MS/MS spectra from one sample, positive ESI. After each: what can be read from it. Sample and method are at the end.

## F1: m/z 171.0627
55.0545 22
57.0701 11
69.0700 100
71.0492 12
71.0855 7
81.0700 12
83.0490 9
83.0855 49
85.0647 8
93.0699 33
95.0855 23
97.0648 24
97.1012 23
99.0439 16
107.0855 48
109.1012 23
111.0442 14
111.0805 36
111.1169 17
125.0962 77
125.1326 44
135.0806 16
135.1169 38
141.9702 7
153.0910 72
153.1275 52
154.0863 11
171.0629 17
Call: Ion C6H12NaO4+, likely [M+Na]+ of C6H12O4; structure open. Much of the strong signal is not assigned to this ion. RT = 150 s

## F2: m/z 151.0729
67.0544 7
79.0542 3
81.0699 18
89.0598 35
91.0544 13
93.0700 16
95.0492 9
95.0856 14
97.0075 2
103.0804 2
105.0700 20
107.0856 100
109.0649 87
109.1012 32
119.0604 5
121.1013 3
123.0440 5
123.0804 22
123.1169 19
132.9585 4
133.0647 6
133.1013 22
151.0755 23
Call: Ion C9H11O2+, likely [M+H]+ of C9H10O2; structure open. Confidence 0.78. RT = 155 s.
Peak formulas, by exact mass: 67.0544 C5H7+; 81.0699 C6H9+; 91.0544 C7H7+; 93.0700 C7H9+; 95.0492 C6H7O+; 95.0856 C7H11+; 105.0700 C8H9+; 107.0856 C8H11+; 109.0649 C7H9O+; 123.0440 C7H7O2+; 123.0804 C8H11O+; 133.0647 C9H9O+; 151.0755 C9H11O2+ precursor

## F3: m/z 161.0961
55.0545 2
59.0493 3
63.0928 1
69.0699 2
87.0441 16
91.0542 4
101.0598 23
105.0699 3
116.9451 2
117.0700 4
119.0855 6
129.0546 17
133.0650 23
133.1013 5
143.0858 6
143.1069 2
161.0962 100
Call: Ion formula C11H13O+; adduct and structure open. RT = 157 s

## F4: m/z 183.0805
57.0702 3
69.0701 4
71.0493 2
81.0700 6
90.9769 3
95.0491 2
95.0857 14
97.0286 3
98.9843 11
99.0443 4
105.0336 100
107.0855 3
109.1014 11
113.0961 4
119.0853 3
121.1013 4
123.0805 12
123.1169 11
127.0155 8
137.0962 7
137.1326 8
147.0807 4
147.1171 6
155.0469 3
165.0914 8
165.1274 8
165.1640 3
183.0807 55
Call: Tentatively Benzophenone, O=C(c1ccccc1)c1ccccc1 or a related isomer (C13H10O, [M+H]+). Confidence 0.50. RT = 157 s.
Ranked candidates for C13H10O [M+H]+: Benzophenone, O=C(c1ccccc1)c1ccccc1 36%; none of these 64%
Peak formulas, by exact mass: 105.0336 C7H5O+; 183.0807 C13H11O+ precursor

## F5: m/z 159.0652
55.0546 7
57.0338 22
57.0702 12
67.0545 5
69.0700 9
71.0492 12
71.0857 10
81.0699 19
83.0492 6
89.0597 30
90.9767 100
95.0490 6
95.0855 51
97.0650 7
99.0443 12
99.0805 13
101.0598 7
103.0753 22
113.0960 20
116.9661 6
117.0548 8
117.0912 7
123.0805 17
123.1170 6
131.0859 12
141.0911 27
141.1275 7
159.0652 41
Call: Ion C7H11O4+, likely [M+H]+ of C7H10O4; structure open. RT = 152 s

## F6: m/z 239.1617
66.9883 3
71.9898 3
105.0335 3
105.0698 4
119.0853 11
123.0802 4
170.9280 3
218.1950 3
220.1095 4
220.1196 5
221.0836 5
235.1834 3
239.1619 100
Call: Best ion formula, uncertain: C12H24NaO3+. This ion alone may not settle the call. RT = 155 s

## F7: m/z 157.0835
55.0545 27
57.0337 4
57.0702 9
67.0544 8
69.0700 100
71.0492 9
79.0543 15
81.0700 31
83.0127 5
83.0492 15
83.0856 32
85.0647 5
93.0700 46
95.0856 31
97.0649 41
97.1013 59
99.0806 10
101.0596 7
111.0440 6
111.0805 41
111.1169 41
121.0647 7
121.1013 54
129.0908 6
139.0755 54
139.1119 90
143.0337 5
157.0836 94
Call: Ion C6H14NaO3+, likely [M+Na]+ of C6H14O3; structure open. RT = 153 s

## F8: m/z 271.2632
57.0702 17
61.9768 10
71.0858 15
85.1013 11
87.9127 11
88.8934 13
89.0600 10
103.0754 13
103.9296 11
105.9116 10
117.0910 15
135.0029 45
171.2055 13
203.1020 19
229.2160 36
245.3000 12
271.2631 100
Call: Ion C17H35O2+, likely [M+H]+ of C17H34O2; structure open. RT = 158 s

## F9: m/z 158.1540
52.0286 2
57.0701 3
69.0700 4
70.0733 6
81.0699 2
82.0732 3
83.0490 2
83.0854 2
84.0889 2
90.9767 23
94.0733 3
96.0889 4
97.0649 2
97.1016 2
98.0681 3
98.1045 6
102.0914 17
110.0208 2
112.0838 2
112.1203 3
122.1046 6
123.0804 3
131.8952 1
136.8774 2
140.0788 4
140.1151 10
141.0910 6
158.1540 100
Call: Best ion formula, uncertain: C9H20NO+. RT = 158 s

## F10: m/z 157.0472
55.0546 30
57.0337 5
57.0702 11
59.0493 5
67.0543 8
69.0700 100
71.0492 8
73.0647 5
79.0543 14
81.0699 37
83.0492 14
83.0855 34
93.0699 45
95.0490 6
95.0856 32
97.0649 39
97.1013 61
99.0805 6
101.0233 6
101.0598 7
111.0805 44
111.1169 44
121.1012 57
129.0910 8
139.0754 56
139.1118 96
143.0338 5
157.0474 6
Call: Best ion formula, uncertain: C5H10NaO4+. Much of the strong signal is not assigned to this ion. RT = 148 s

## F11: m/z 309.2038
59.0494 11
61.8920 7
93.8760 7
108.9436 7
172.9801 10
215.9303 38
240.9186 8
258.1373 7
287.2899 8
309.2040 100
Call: Ion formula C16H30NaO4+; adduct and structure open. This ion alone may not settle the call. RT = 147 s

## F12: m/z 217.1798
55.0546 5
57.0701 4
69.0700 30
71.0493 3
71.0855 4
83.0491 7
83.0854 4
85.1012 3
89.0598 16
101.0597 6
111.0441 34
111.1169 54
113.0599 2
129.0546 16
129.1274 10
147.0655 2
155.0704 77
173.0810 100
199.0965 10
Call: Ion C12H25O3+, likely [M+H]+ of C12H24O3; structure open. RT = 153 s

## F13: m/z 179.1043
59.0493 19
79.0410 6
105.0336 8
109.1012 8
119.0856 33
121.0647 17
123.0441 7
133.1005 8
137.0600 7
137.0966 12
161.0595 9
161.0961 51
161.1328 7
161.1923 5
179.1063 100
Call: Fragments with one fitting formula: 137.0966 C9H13O+, 121.0647 C8H9O+, 109.1012 C8H13+, 59.0493 C3H7O+. RT = 158 s

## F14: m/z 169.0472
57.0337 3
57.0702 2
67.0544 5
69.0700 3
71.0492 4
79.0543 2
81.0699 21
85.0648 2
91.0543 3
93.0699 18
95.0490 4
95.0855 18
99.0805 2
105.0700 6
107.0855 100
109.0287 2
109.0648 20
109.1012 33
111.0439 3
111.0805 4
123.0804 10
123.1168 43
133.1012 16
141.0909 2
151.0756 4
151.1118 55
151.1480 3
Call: Best ion formula, uncertain: C6H10NaO4+. This scan alone may not settle the call. Much of the strong signal is not assigned to this ion. RT = 146 s

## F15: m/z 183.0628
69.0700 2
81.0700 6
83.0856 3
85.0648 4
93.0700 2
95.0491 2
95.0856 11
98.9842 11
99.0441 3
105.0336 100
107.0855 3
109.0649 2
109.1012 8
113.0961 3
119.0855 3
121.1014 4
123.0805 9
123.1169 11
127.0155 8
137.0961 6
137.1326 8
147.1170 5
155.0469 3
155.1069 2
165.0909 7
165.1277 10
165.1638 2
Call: Best ion formula, uncertain: C7H12NaO4+. Confidence 0.73. RT = 148 s.
Ranked candidates for C7H12O4 [M+Na]+: 3,3-Dimethylglutaric acid, CC(C)(CC(=O)O)CC(=O)O 8%; 2,2-dimethylglutaric acid, CC(C)(CCC(=O)O)C(=O)O 6%; none of these 86%
Peak formulas, by exact mass: 81.0700 C6H9+; 105.0336 C7H5O+

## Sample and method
Run type: pooled QC
Method: laboratory 24
Project: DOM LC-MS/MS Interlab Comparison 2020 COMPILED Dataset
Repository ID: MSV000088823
